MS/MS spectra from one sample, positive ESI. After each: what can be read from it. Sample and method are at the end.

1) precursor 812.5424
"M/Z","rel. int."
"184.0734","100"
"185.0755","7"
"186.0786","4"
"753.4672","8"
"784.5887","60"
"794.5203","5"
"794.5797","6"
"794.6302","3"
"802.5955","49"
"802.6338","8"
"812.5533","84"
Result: C44H79NO10P+; most likely C44H78NO10P as [M+H]+. No structure assigned. Elutes at 115 s.

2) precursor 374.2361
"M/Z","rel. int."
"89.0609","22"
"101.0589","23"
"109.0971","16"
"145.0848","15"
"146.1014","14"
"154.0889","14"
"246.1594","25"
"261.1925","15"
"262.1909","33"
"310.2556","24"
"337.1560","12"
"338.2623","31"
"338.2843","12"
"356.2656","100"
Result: Precursor loses HCl to 338.2623. Low-mass fragments fit 89.0609 C4H9O2+. Elutes at 116 s.

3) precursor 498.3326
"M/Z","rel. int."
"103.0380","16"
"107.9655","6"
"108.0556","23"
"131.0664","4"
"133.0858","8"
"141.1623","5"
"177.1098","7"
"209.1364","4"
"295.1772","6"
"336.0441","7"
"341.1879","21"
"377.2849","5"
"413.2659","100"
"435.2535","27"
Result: Low-mass fragments fit 141.1623 C10H21+, 103.0380 C4H7O3+. Elutes at 116 s.

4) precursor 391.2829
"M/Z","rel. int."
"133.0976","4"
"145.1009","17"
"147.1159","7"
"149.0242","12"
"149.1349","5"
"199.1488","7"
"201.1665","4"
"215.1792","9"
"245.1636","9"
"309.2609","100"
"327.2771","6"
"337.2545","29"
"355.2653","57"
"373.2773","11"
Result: The ion is C24H39O4+. This scan alone may not settle the call. Elutes at 117 s.
Peak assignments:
145.1009 C11H13+
147.1159 C11H15+
149.0242 C8H5O3+
199.1488 C15H19+ loss of C9H20O4
215.1792 C16H23+ loss of C8H16O4
337.2545 C24H33O+ loss of 3 H2O
355.2653 C24H35O2+ loss of 2 H2O

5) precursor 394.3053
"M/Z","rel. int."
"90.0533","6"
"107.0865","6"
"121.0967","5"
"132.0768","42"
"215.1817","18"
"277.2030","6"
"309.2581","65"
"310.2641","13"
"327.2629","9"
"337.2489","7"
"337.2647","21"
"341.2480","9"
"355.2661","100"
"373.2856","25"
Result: Formula candidates: C20H45NO4P+ 0.35. Low-mass fragments fit 107.0865 C8H11+, 90.0533 C3H8NO2+. Elutes at 117 s.

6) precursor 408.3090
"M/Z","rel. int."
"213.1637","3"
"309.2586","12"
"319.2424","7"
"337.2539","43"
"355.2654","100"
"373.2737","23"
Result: [M+NH4]+ of C24H38O4; probably 7alpha-hydroxy-3-oxo-5beta-cholan-24-oate, CC(CCC(=O)O)C1CCC2C3C(O)CC4CC(=O)CCC4(C)C3CCC12C or a near isomer. Elutes at 117 s.
Structure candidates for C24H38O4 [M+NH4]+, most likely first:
12alpha-hydroxy-3-oxo-5beta-cholan-24-oate, CC(CCC(=O)O)C1CCC2C3CCC4CC(=O)CCC4(C)C3CC(O)C12C (0.28)
7alpha-hydroxy-3-oxo-5beta-cholan-24-oate, CC(CCC(=O)O)C1CCC2C3C(O)CC4CC(=O)CCC4(C)C3CCC12C (0.21)
CC(CCC(=O)O)C1CCC2C3CC(=O)C4CC(O)CCC4(C)C3CCC12C (0.03)
other (0.48)
Peak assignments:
309.2586 C23H33+ loss of CH9NO4
319.2424 C24H31+ loss of H11NO4
337.2539 C24H33O+ loss of H9NO3
355.2654 C24H35O2+ loss of 2 H2O + NH3
373.2737 C24H37O3+ loss of H2O + NH3

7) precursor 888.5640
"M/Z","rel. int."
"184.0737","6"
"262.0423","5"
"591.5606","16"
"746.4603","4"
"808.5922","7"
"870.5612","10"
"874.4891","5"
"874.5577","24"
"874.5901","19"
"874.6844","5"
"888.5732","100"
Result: Precursor loses H2O to 870.5612, HPO3 to 808.5922. Elutes at 117 s.

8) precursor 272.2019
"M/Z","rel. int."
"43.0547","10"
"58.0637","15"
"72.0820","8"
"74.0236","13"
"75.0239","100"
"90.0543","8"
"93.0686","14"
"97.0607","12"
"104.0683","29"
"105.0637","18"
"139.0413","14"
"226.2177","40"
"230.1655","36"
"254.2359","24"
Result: Low-mass fragments fit 105.0637 C3H9N2O2+, 72.0820 C4H10N+, 58.0637 C3H8N+, 43.0547 C3H7+. Elutes at 117 s.

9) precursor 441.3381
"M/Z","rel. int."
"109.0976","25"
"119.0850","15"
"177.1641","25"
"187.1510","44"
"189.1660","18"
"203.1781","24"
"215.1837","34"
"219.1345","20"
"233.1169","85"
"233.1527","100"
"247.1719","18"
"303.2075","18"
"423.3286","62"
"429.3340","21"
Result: Best ion formula, uncertain: C29H45O3+. This ion alone may not settle the call. Elutes at 117 s.
Peak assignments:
119.0850 C9H11+
177.1641 C13H21+
203.1781 C15H23+
219.1345 C14H19O2+
233.1169 C14H17O3+
233.1527 C15H21O2+
423.3286 C29H43O2+ loss of H2O

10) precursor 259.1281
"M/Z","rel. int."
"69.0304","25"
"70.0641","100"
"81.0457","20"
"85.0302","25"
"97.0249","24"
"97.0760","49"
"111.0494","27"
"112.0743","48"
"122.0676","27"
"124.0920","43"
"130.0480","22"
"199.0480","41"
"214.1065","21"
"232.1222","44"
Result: Best ion formula, uncertain: C11H19N2O5+. Elutes at 118 s.
Peak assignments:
70.0641 C4H8N+ loss of C7H11NO5
81.0457 C4H5N2+ loss of C7H14O5
97.0760 C5H9N2+ loss of C6H10O5
112.0743 C6H10NO+ loss of C5H9NO4
130.0480 C5H8NO3+ loss of C6H11NO2
214.1065 C10H16NO4+ loss of CH3NO

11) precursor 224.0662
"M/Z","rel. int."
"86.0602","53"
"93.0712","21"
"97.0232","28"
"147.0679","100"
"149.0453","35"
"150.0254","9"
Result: Formula candidates: C9H10N3O4+ 0.58. If right, neutral C9H9N3O4, [M+H]+. Low-mass fragments fit 86.0602 C4H8NO+. Elutes at 119 s.

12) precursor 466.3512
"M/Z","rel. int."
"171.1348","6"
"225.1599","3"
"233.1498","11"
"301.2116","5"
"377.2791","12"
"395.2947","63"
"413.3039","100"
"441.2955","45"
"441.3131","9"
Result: C27H48NO5+; most likely C27H44O5 as [M+NH4]+. No structure assigned. Elutes at 119 s.
Structure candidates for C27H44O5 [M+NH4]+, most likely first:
7beta,12alpha-Dihydroxy-3-oxo-5beta-cholestan-26-oic acid, CC(CCCC(C)C1CCC2C3C(O)CC4CC(=O)CCC4(C)C3CC(O)C12C)C(=O)O (0.13)
other (0.87)
Peak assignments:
233.1498 C15H21O2+
377.2791 C27H37O+ loss of H11NO4
395.2947 C27H39O2+ loss of H9NO3
413.3039 C27H41O3+ loss of 2 H2O + NH3

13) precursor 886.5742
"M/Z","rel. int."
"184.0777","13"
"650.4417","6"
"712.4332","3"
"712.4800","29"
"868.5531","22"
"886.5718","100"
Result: Best ion formula, uncertain: C45H86NNaO12P+. This ion alone may not settle the call. Elutes at 120 s.

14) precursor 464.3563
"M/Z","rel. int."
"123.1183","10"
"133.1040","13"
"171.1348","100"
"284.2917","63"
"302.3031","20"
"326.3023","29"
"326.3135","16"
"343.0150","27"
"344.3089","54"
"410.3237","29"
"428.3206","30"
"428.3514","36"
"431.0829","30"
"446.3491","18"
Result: Precursor loses H2O to 446.3491, 3 H2O to 410.3237, C6H10O5 to 302.3031, C6H12O6 to 284.2917. Elutes at 120 s.

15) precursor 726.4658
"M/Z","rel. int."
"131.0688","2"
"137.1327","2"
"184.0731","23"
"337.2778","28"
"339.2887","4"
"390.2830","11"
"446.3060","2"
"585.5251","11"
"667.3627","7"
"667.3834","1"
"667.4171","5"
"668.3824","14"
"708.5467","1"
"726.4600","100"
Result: Probably PS 33:3, C39H70NO10P, as [M+H-H2O]+. Elutes at 120 s.
Peak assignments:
131.0688 C6H11O3+
137.1327 C10H17+
339.2887 C21H39O3+
390.2830 C20H40NO6+
668.3824 C35H59NO9P+ loss of C4H10
726.4600 C39H69NO9P+ (precursor)

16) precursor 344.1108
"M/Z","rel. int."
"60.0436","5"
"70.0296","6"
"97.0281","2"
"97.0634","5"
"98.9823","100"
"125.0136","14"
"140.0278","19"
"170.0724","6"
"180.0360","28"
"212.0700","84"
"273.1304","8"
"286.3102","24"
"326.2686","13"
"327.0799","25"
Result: Precursor loses C5H8O4 to 212.0700. Low-mass fragments fit 70.0296 C3H4NO+, 60.0436 C2H6NO+. Elutes at 121 s.

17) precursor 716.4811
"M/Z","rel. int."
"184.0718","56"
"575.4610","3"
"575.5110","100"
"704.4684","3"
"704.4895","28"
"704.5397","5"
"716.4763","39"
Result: Best ion formula, uncertain: C38H71NO9P+. Elutes at 121 s.

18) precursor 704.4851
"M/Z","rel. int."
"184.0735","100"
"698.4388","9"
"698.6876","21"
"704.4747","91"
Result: Best ion formula, uncertain: C37H71NO9P+. Elutes at 121 s.

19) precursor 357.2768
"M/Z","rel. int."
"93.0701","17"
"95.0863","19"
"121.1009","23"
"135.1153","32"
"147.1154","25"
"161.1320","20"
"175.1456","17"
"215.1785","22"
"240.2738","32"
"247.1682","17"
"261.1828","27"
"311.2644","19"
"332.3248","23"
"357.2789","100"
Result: Best ion formula, uncertain: C24H37O2+. Elutes at 123 s.
Peak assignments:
93.0701 C7H9+
95.0863 C7H11+
121.1009 C9H13+
135.1153 C10H15+
147.1154 C11H15+
161.1320 C12H17+ loss of C12H20O2
175.1456 C13H19+ loss of C11H18O2
215.1785 C16H23+ loss of C8H14O2
247.1682 C16H23O2+ loss of C8H14
261.1828 C17H25O2+ loss of C7H12
357.2789 C24H37O2+ (precursor)

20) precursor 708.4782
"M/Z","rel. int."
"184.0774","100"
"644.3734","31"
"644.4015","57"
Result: Best ion formula, uncertain: C36H71NO10P+. This ion alone may not settle the call. Elutes at 123 s.

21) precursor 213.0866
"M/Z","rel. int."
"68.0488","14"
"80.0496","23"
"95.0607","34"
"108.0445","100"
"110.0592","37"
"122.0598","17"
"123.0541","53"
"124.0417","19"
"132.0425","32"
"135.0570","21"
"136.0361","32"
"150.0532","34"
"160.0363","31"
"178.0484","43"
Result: C9H13N2O4+; most likely C9H12N2O4 as [M+H]+. No structure assigned. Elutes at 123 s.
Peak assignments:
68.0488 C4H6N+ loss of C5H7NO4
80.0496 C5H6N+ loss of C4H7NO4
95.0607 C5H7N2+ loss of C4H6O4
108.0445 C6H6NO+ loss of C3H7NO3
110.0592 C6H8NO+ loss of C3H5NO3
122.0598 C7H8NO+ loss of C2H5NO3
123.0541 C6H7N2O+ loss of C3H6O3
132.0425 C8H6NO+ loss of CH7NO3
150.0532 C8H8NO2+ loss of CH5NO2
178.0484 C9H8NO3+ loss of H2O + NH3

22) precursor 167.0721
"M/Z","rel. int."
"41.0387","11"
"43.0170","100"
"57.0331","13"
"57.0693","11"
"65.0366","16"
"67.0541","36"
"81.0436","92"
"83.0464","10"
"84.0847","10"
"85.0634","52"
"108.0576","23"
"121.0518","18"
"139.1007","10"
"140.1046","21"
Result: Low-mass fragments fit 57.0693 C4H9+, 41.0387 C3H5+. Elutes at 124 s.

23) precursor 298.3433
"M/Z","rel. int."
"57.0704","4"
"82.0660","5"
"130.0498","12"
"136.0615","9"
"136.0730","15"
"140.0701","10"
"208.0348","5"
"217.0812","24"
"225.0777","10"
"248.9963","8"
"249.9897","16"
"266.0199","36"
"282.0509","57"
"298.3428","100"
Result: Low-mass fragments fit 82.0660 C5H8N+, 57.0704 C4H9+. Elutes at 124 s.

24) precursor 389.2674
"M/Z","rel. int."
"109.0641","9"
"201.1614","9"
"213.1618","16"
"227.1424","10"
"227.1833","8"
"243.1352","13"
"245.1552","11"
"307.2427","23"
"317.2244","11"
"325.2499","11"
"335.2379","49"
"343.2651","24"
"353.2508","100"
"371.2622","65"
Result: The ion is C24H37O4+. This scan alone may not settle the call. Elutes at 124 s.

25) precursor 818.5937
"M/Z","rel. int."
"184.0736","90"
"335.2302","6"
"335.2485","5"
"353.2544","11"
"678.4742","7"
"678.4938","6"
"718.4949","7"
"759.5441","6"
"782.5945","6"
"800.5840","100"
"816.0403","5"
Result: C44H85NO10P+; most likely C44H84NO10P as [M+H]+. No structure assigned. Class: Glycerophospholipids. Elutes at 124 s.
Peak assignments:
335.2302 C17H36O4P+
678.4742 C35H69NO9P+ loss of C9H16O
718.4949 C38H73NO9P+ loss of C6H12O
759.5441 C42H80O9P+ loss of C2H5NO
800.5840 C44H83NO9P+ loss of H2O

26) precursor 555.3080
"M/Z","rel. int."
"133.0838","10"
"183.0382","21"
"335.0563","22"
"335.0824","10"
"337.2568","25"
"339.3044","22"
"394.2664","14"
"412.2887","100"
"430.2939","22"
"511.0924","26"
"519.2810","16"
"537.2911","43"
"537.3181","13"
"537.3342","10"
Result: Best ion formula, uncertain: C28H47N2O7S+. Elutes at 125 s.
Peak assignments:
183.0382 C7H7N2O4+
412.2887 C23H42NO3S+ loss of C5H5NO4
519.2810 C28H43N2O5S+ loss of 2 H2O
537.2911 C28H45N2O6S+ loss of H2O

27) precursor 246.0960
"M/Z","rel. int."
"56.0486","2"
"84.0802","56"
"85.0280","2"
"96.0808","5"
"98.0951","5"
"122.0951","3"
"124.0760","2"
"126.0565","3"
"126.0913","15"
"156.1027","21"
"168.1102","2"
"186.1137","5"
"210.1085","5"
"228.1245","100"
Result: Best ion formula, uncertain: C10H17N2O3S+. The selected precursor is its M+1 isotope peak. Elutes at 125 s.

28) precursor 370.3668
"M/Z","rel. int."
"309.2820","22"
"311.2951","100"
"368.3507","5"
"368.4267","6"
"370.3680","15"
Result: Best ion formula, uncertain: C23H48NO2+. Elutes at 127 s.
Peak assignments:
311.2951 C20H39O2+ loss of C3H9N
370.3680 C23H48NO2+ (precursor)

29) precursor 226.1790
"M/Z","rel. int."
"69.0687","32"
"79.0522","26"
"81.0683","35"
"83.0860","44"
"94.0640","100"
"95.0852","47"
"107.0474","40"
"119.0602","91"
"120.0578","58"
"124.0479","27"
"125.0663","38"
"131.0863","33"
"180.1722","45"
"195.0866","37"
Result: Best ion formula, uncertain: C13H24NO2+. Elutes at 127 s.
Peak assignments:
69.0687 C5H9+ loss of C8H15NO2
79.0522 C6H7+ loss of C7H17NO2
81.0683 C6H9+ loss of C7H15NO2
83.0860 C6H11+ loss of C7H13NO2
94.0640 C6H8N+ loss of C7H16O2
95.0852 C7H11+ loss of C6H13NO2
107.0474 C7H7O+ loss of C6H17NO
131.0863 C10H11+ loss of C3H13NO2
180.1722 C12H22N+ loss of CH2O2

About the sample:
Study design: Metabolites in vinegar were profiled by UPLC-QTOF-MS.
Preparation in this study: UPLC-QTOF-MS of vinegar, positive mode.
Method: positive mode UPLC-QTOF
Run type: pooled QC
Data set: Analysis of metabolites in vinegar using UPLC-Qtof-MS
Keywords: vinegar
MassIVE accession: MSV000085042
